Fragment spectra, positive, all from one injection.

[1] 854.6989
large [33-100%]: 184.0735 [C5H15NO4P+]
medium [8-33%]: 185.0774,854.7012 [C50H97NO7P+ (precursor)]
small [0-8%]: 77.9068,122.9345,136.0041,146.0928,146.9808,158.0334,162.0495,171.0534,186.0879,206.8959,219.8922,233.0233,272.0686,281.1169,292.1350,348.9413,357.0421,364.7762,382.3022,399.1981,463.9257,488.6654,491.2263,496.9573,498.7714,581.6542,583.0310,592.4623,636.5341,663.2700,791.5788,793.6047,844.7361
Result: Ion formula probably C50H97NO7P+. Elutes at 552 s.

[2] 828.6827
large [33-100%]: 184.0741 [C5H15NO4P+]
medium [8-33%]: 125.0019,185.0736,186.0772,197.7747,212.1009,354.9045,440.2252,610.6533,828.6911 [C48H95NO7P+ (precursor)]
small [0-8%]: 55.0383,69.8802,105.8689,125.1264,126.0933,146.9809,177.1120,233.1692,241.1281,286.9903,306.9767,311.2931 [C20H39O2+],315.9541,355.0619,358.2416,367.7783,371.9607,407.9200,430.7422,437.3645 [C27H49O4+],443.2961,457.0710,498.7896,564.5046,612.7772,825.6578
Result: C48H95NO7P+; most likely C48H94NO7P as [M+H]+. No structure assigned. Likely class: Glycerophospholipids. Elutes at 557 s.

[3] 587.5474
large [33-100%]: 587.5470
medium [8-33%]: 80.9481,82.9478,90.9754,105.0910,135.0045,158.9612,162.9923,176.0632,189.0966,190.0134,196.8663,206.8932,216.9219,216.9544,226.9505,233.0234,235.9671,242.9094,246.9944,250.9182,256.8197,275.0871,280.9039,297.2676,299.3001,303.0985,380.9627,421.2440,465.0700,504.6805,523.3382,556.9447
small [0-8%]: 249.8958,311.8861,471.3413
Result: Ion formula probably C36H72N2NaO2+. Another ion of the same compound would help confirm this. Some main peaks are unassigned, so the spectrum may be mixed. Elutes at 650 s.

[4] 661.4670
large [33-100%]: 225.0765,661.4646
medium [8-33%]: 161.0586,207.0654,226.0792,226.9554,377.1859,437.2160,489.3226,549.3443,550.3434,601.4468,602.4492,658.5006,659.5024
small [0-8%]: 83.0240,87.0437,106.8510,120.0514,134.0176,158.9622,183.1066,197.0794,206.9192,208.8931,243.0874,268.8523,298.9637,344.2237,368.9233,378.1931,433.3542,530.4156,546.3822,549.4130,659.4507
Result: Mass differences fit C2H4O2 to 601.4468. Fragments with one fitting formula: 87.0437 C4H7O2+, 83.0240 C3H3N2O+. Elutes at 675 s.

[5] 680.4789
large [33-100%]: 495.2653 [C30H40O4P+],496.2694,551.3269 [C34H48O4P+],552.3323,607.3926 [C38H56O4P+],608.3948,663.4559 [C42H64O4P+]
medium [8-33%]: 82.9569,96.9235,107.9758,163.1447,213.0255,216.9250,218.9174,226.9540,263.9722,272.9746,284.9834,342.9042,343.9247,352.9015,420.7915,422.8805,439.2043 [C26H32O4P+],447.2351,495.3319,505.9633,548.7515,551.3997,553.3226,664.4539
small [0-8%]: 87.9734,158.9646,233.0175,269.9941,584.0643
Result: [M+NH4]+ of C42H63O4P, probably Tris(2,4-di-tert-butylphenyl)phosphate, CC(C)(C)c1ccc(OP(=O)(Oc2ccc(C(C)(C)C)cc2C(C)(C)C)Oc2ccc(C(C)(C)C)cc2C(C)(C)C)c(C(C)(C)C)c1. Likely class: Organic phosphoric acids and derivatives. Elutes at 753 s.
Candidates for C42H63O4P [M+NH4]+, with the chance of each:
  Tris(2,4-di-tert-butylphenyl)phosphate, CC(C)(C)c1ccc(OP(=O)(Oc2ccc(C(C)(C)C)cc2C(C)(C)C)Oc2ccc(C(C)(C)C)cc2C(C)(C)C)c(C(C)(C)C)c1: 79%
  other: 21%

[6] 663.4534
large [33-100%]: 439.2025 [C26H32O4P+],495.2656 [C30H40O4P+],496.2680,551.3276 [C34H48O4P+],607.3922 [C38H56O4P+],608.3946 [C38H57O4P+•]
medium [8-33%]: 147.0099,158.9671,206.8962,216.9187,226.9532,384.1434,392.8731,440.2060,497.2726,552.3336,553.3349,609.3900,663.4490 [C42H64O4P+ (precursor)]
small [0-8%]: 136.0692,158.9947,178.0233,188.0239,212.0258,248.9447,256.2427,276.0211,329.9212,343.8030,380.8737,431.1179,439.2602,441.1978,450.2165,496.4219,552.4448
Result: [M+H]+ of C42H63O4P, probably Tris(2,4-di-tert-butylphenyl)phosphate, CC(C)(C)c1ccc(OP(=O)(Oc2ccc(C(C)(C)C)cc2C(C)(C)C)Oc2ccc(C(C)(C)C)cc2C(C)(C)C)c(C(C)(C)C)c1. Elutes at 756 s.
Candidates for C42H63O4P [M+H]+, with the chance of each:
  Tris(2,4-di-tert-butylphenyl)phosphate, CC(C)(C)c1ccc(OP(=O)(Oc2ccc(C(C)(C)C)cc2C(C)(C)C)Oc2ccc(C(C)(C)C)cc2C(C)(C)C)c(C(C)(C)C)c1: 80%
  other: 20%

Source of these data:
Organism or sample type: Homo sapiens
Mass spectrometer: maXis
Method: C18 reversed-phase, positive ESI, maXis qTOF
Material: mouth rinse
Dataset: Cross Sectional CF Sputum Samples
Accession: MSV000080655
